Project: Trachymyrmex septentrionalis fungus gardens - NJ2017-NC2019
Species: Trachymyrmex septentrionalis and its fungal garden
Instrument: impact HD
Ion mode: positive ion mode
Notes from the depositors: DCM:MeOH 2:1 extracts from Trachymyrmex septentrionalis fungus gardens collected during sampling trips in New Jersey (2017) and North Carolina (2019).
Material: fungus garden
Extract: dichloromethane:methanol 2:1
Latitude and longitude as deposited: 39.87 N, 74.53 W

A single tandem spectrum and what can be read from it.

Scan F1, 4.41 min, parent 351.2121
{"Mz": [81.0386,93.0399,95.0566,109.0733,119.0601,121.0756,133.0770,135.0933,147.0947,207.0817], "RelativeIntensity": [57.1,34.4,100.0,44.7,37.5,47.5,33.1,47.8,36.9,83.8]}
Low-mass fragments fit 121.0756 C7H9N2+, 119.0601 C7H7N2+. No formula scored well. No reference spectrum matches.
